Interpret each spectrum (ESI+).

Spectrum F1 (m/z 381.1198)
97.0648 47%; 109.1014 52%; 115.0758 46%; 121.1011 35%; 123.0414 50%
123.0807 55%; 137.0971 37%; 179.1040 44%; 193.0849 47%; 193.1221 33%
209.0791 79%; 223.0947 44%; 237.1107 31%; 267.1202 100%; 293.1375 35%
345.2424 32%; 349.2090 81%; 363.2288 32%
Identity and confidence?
By mass alone: 137.0971 C9H13O+, 121.1011 C9H13+, 115.0758 C6H11O2+, 109.1014 C8H13+. No confident formula. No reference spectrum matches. RT = 2.5 min

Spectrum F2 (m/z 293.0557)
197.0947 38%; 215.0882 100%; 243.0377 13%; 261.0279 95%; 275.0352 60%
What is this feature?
Likely inorganic or metal-containing ion. This scan alone may not settle the call. Confidence 0.78. RT = 2.3 min

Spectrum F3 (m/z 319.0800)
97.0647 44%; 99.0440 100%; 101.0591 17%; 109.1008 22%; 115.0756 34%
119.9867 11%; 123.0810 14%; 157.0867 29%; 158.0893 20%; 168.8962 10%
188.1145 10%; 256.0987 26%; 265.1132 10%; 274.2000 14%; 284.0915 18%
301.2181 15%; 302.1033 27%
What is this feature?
By mass alone: 157.0867 C8H13O3+, 123.0810 C8H11O+, 109.1008 C8H13+. Tentative formulas, best first: C9H20O10P+ (50% of fragment height); C16H15O7+ (50% of fragment height). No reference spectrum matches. RT = 2.3 min

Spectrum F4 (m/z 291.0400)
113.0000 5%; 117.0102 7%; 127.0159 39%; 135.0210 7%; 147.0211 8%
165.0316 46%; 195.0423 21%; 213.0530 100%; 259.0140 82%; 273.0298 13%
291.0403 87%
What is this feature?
Likely metal adduct ion. Confidence 0.50. RT = 2.4 min

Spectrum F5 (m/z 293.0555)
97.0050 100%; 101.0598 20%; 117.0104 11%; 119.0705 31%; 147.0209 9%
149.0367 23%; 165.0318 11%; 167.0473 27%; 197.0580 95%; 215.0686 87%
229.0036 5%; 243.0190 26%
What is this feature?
Likely inorganic or metal-containing ion. This scan alone may not settle the call. Confidence 0.78. RT = 2.5 min

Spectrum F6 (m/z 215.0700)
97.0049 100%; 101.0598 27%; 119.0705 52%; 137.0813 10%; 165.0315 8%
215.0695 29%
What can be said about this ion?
Best ion formula, uncertain: C13H11O3+. Possibly formed in the source. Much of the strong signal is not assigned to this ion. RT = 2.4 min

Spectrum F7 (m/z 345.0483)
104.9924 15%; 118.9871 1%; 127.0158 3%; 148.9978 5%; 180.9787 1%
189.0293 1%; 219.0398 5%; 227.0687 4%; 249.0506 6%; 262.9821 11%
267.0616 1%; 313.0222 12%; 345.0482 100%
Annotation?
Precursor loses CH4O to 313.0222. Tentative formulas, best first: C13H14ClN2O7+ (88% of fragment height). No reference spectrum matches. RT = 2.5 min

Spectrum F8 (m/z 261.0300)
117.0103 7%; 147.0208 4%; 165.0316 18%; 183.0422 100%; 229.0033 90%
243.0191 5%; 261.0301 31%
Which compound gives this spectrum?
Likely metal adduct ion. Confidence 0.72. RT = 2.5 min

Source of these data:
Species: Homo sapiens
MS platform: LTQ Velos ETD
Sample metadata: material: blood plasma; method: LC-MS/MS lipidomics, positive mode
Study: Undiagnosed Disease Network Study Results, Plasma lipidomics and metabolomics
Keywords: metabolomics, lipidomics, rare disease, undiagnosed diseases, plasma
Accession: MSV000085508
